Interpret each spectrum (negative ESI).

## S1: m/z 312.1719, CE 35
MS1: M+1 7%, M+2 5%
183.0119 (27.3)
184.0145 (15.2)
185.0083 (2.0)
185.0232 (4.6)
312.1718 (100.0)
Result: Ion C17H27O3S-, likely [M-H]- of C17H28O3S; structure open. Class: Benzene and substituted derivatives. What was isolated is the M+1 isotope of that ion. Estimated probability 0.93. It comes off at 649 s.

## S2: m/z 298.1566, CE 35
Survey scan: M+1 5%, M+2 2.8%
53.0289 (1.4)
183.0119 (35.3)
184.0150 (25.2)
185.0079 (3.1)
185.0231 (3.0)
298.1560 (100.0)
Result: Ion C16H25O3S-, likely [M-H]- of C16H26O3S; structure open. Class: Benzene and substituted derivatives. What was isolated is the M+1 isotope of that ion. Estimated probability 0.93. It comes off at 650 s.

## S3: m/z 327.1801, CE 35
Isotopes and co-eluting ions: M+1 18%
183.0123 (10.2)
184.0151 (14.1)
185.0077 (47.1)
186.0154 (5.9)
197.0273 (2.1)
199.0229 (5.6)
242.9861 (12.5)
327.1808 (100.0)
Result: Ion formula probably C18H29O3S-. What was isolated is the M+2 isotope of that ion. It comes off at 650 s.

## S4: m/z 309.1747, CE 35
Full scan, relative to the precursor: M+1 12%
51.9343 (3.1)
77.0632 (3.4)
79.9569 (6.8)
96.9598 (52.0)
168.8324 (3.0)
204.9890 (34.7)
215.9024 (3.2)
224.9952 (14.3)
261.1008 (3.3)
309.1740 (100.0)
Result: Reads as magnesium adduct ion (MgC16H29O2S-). Estimated probability 0.52. It comes off at 650 s.

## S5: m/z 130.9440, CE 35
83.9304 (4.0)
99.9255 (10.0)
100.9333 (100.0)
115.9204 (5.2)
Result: Reads as inorganic or metal-containing ion. Estimated probability 0.80. It comes off at 651 s.

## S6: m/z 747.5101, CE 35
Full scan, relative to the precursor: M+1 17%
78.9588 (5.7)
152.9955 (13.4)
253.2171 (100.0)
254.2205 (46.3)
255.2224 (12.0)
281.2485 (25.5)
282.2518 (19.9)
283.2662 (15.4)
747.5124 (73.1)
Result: Ion formula probably C40H74O10P-. It comes off at 651 s.

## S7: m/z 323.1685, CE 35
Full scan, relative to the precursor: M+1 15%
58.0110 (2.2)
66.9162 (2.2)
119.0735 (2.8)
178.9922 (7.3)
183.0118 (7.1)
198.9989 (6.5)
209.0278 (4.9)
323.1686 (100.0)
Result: Ion C18H27O3S-, likely [M-H]- of C18H28O3S; structure open. It comes off at 652 s.

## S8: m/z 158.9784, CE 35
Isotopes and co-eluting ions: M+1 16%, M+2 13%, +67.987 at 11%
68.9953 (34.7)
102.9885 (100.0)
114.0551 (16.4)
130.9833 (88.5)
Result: Reads as magnesium adduct ion (MgC3H3O6-). A better scan would help confirm this. Estimated probability 0.84. It comes off at 652 s.

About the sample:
Organism: Vibrio cholerae
MS platform: Thermo Fusion Orbitrap
Strain: N16961 background
Method: rp neg
Material: bacterial cells
Data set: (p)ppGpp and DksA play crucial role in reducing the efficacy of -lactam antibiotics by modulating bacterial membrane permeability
